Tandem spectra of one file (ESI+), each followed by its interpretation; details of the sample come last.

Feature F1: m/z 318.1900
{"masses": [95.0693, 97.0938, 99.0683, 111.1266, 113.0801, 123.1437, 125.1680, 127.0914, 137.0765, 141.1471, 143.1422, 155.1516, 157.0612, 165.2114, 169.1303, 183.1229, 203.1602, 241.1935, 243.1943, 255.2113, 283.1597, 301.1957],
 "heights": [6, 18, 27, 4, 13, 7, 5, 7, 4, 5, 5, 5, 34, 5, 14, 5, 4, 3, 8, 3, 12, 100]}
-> Composition C15H28NO6+; not identified further. This scan alone may not settle the call. Much of the strong signal is not assigned to this ion. Elutes at 389 s.

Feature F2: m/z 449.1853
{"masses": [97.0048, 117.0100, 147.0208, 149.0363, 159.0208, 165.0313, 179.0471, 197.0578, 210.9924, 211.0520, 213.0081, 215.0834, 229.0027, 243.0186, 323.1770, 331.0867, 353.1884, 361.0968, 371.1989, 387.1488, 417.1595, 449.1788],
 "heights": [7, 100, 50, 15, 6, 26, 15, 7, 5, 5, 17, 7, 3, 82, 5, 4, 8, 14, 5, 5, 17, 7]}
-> Tentative composition C20H35O7P2+. Confidence 0.58. Elutes at 390 s.
Annotated peaks: m/z 97.0048 CH6O3P+; m/z 147.0208 C5H8O3P+; m/z 149.0363 C5H10O3P+; m/z 159.0208 C6H8O3P+; m/z 165.0313 C5H10O4P+; m/z 179.0471 C6H12O4P+; m/z 210.9924 C5H9O5P2+; m/z 211.0520 C10H12O3P+; m/z 213.0081 C5H11O5P2+; m/z 215.0834 C10H16O3P+; m/z 243.0186 C6H13O6P2+; m/z 323.1770 C18H28O3P+; m/z 353.1884 C19H30O4P+ (loss of CH5O3P); m/z 361.0968 C15H23O6P2+ (loss of C5H12O); m/z 387.1488 C18H29O5P2+ (loss of C2H6O2); m/z 417.1595 C19H31O6P2+ (loss of CH4O)

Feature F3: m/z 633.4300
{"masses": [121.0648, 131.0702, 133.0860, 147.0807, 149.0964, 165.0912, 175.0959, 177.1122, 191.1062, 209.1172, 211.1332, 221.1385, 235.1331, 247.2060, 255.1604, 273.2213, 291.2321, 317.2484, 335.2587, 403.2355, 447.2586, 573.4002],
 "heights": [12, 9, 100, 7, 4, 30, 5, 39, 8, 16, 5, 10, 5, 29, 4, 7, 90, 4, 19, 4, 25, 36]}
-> Tentative composition C32H61N2O10+. Confidence 0.57. Elutes at 392 s.
Possible structures for C32H57NO10 [M+NH4]+ (probability): CCCCCCCCCc1ccc(OCCOCCOCCOCCOCCOCCOCCOCCOC(N)=O)cc1 (in silico) 0.18; something else 0.82
Annotated peaks: m/z 121.0648 C8H9O+; m/z 131.0702 C6H11O3+; m/z 133.0860 C6H13O3+; m/z 147.0807 C10H11O+; m/z 165.0912 C10H13O2+; m/z 175.0959 C8H15O4+; m/z 177.1122 C8H17O4+; m/z 191.1062 C12H15O2+; m/z 209.1172 C12H17O3+; m/z 211.1332 C12H19O3+; m/z 221.1385 C10H21O5+; m/z 235.1331 C14H19O3+; m/z 247.2060 C17H27O+; m/z 273.2213 C19H29O+; m/z 291.2321 C19H31O2+; m/z 317.2484 C21H33O2+; m/z 335.2587 C21H35O3+; m/z 447.2586 C22H39O9+; m/z 573.4002 C31H57O9+ (loss of CH4N2O)

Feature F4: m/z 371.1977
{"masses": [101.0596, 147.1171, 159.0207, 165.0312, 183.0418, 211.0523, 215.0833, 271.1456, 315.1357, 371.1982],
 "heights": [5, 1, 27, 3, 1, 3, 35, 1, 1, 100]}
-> Reads as metal adduct ion. Confidence 0.51. Elutes at 397 s.

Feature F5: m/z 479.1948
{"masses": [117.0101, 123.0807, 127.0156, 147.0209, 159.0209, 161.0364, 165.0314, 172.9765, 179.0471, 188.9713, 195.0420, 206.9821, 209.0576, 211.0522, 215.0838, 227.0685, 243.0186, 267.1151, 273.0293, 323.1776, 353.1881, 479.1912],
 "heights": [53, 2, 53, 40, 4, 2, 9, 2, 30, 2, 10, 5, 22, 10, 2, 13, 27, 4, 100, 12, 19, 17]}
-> Likely formula C21H36O8P2 ([M+H]+, ion C21H37O8P2+). Confidence 0.81. Elutes at 402 s.
Possible structures for C21H36O8P2 [M+H]+ (probability): COP(=O)(OC)OCC1(CO)COP(Oc2ccc(C(C)(C)C)cc2C(C)(C)C)OC1 (in silico) 0.13; something else 0.87
Annotated peaks: m/z 127.0156 C2H8O4P+; m/z 147.0209 C5H8O3P+; m/z 159.0209 C6H8O3P+; m/z 165.0314 C5H10O4P+; m/z 179.0471 C6H12O4P+; m/z 195.0420 C6H12O5P+; m/z 206.9821 C2H9O7P2+; m/z 209.0576 C7H14O5P+; m/z 211.0522 C10H12O3P+; m/z 243.0186 C6H13O6P2+; m/z 267.1151 C14H20O3P+; m/z 273.0293 C7H15O7P2+; m/z 323.1776 C18H28O3P+; m/z 353.1881 C19H30O4P+; m/z 479.1912 precursor

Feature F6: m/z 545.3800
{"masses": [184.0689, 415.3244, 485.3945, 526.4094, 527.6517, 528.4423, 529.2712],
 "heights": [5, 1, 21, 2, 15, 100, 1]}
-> Tentative composition C28H53N2O8+. This scan alone may not settle the call. Much of the strong signal is not assigned to this ion. Elutes at 403 s.

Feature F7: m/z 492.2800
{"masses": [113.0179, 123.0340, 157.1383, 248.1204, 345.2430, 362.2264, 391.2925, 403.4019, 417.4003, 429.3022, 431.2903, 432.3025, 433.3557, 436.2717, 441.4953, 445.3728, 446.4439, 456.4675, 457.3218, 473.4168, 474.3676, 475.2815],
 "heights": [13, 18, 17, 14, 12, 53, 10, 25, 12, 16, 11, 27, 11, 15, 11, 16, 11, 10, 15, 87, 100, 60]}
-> Tentative composition C23H42NO10+. This scan alone may not settle the call. Much of the strong signal is not assigned to this ion. Elutes at 404 s.

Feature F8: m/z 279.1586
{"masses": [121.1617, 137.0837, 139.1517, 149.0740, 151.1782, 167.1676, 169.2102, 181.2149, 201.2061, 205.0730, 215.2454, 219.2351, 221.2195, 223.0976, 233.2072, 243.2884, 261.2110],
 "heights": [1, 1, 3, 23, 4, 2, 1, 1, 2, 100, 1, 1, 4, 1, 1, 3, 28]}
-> Composition C16H23O4+; not identified further. This scan alone may not settle the call. Much of the strong signal is not assigned to this ion. Elutes at 405 s.

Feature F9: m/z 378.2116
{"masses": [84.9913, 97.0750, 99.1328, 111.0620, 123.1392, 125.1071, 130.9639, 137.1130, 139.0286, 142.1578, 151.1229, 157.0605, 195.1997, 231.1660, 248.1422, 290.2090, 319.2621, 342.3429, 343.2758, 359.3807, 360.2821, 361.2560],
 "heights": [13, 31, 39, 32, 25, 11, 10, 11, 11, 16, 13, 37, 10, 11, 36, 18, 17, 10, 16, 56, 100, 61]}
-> Tentative composition C17H32NO8+. This scan alone may not settle the call. Much of the strong signal is not assigned to this ion. Elutes at 406 s.

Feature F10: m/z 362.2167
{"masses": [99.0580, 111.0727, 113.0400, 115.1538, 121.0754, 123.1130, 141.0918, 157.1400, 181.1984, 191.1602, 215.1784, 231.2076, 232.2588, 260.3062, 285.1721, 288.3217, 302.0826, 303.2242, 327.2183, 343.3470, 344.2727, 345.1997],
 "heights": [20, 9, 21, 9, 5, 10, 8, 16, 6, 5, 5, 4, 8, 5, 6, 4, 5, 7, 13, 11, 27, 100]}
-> Composition C17H32NO7+; not identified further. This scan alone may not settle the call. Much of the strong signal is not assigned to this ion. Elutes at 406 s.

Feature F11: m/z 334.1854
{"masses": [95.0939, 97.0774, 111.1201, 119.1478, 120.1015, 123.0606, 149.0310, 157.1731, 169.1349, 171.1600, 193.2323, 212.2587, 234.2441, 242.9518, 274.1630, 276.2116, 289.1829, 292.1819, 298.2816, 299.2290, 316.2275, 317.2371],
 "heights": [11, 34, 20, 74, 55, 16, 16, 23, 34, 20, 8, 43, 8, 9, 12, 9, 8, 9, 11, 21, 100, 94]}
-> By mass alone: 171.1600 C8H19N4+, 120.1015 C5H14NO2+. Elutes at 410 s.

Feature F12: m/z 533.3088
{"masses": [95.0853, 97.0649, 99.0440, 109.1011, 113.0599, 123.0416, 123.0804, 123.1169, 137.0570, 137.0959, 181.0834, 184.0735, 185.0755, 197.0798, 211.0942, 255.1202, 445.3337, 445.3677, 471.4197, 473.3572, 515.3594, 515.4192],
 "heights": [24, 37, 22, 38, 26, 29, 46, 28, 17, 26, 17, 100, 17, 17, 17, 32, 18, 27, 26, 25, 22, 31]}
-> By mass alone: 137.0959 C9H13O+, 123.1169 C9H15+, 123.0804 C8H11O+, 113.0599 C6H9O2+, 109.1011 C8H13+, 99.0440 C5H7O2+, 97.0649 C6H9O+, 95.0853 C7H11+. Elutes at 413 s.

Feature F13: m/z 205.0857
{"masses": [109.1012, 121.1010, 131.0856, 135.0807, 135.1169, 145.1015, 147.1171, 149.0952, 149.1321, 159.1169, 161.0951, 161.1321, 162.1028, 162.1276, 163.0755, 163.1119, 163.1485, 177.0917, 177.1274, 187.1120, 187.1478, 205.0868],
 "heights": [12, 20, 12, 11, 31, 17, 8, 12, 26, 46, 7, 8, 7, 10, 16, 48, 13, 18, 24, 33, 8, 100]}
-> Tentative composition C12H13O3+. This scan alone may not settle the call. Elutes at 418 s.

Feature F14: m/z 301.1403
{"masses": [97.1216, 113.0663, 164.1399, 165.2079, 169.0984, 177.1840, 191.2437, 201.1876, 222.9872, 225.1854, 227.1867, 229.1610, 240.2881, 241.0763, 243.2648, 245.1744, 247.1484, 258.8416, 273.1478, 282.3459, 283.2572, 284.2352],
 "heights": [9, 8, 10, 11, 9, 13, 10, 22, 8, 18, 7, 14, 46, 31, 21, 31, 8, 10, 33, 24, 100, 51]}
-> Tentative composition C16H22NaO4+. This scan alone may not settle the call. Much of the strong signal is not assigned to this ion. Elutes at 420 s.

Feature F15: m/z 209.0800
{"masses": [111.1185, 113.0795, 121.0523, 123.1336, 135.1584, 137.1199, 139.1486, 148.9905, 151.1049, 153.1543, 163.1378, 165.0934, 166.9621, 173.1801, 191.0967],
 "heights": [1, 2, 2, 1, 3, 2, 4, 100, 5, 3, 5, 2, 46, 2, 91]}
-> Tentative composition C11H13O4+. This scan alone may not settle the call. Much of the strong signal is not assigned to this ion. Elutes at 421 s.

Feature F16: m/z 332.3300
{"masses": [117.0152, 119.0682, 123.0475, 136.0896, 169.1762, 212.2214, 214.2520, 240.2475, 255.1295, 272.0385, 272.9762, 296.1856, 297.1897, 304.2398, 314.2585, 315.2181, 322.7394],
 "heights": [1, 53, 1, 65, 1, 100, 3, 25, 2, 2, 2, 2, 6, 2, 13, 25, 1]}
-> Tentative composition C23H42N+. This scan alone may not settle the call. Much of the strong signal is not assigned to this ion. Elutes at 424 s.

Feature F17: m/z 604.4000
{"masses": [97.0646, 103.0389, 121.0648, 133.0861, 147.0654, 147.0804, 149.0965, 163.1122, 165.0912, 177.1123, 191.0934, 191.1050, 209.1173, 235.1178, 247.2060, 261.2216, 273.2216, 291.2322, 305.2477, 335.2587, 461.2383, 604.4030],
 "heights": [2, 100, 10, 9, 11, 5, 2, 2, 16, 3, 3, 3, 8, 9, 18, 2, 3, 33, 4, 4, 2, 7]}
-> By mass alone: 165.0912 C10H13O2+, 147.0654 C6H11O4+, 133.0861 C6H13O3+, 121.0648 C8H9O+, 103.0389 C4H7O3+. Elutes at 424 s.

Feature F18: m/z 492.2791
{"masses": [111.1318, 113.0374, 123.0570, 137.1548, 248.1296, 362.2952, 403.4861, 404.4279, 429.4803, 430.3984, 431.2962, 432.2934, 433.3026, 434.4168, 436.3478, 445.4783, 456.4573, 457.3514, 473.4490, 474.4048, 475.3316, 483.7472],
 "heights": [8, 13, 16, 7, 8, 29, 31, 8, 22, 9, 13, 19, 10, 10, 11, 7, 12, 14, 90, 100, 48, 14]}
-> Composition C23H42NO10+; not identified further. This scan alone may not settle the call. Much of the strong signal is not assigned to this ion. Elutes at 426 s.

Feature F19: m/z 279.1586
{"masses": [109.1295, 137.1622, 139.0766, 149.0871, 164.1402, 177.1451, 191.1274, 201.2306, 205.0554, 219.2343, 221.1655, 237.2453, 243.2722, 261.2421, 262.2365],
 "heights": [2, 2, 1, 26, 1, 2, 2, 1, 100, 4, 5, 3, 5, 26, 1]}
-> Composition C16H23O4+; not identified further. This scan alone may not settle the call. Much of the strong signal is not assigned to this ion. Elutes at 427 s.

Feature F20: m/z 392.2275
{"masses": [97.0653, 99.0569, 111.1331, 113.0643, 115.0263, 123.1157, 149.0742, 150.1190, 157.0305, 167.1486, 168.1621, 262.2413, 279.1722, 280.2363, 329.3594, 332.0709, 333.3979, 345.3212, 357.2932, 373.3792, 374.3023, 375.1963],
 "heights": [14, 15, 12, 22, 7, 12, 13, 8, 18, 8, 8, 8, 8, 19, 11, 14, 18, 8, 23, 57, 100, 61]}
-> Tentative composition C18H34NO8+. This scan alone may not settle the call. Much of the strong signal is not assigned to this ion. Elutes at 435 s.

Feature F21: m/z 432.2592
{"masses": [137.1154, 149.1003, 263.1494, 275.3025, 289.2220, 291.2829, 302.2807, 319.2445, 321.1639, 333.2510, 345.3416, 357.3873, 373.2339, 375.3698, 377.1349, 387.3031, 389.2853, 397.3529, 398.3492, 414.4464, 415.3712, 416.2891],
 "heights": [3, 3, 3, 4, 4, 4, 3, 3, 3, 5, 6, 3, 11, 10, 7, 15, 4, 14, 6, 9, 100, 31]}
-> Tentative composition C21H38NO8+. This scan alone may not settle the call. Much of the strong signal is not assigned to this ion. Elutes at 436 s.

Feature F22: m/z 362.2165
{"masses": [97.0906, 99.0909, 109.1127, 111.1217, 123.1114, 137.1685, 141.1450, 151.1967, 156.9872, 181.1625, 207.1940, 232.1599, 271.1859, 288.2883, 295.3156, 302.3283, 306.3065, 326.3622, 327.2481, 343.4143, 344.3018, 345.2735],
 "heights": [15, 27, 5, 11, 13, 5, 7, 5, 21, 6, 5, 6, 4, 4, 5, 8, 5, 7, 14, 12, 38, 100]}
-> Composition C17H32NO7+; not identified further. This scan alone may not settle the call. Much of the strong signal is not assigned to this ion. Elutes at 438 s.

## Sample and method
Organism: Homo sapiens
Instrument: LTQ Orbitrap Velos
Extract: chloroform/methanol lipid phase (MPLEx)
Time: 48 h
Treatment: mock infection (no virus)
Method: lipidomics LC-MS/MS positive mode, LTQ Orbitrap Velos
Material: hepatocarcinoma cell line cells
Dataset: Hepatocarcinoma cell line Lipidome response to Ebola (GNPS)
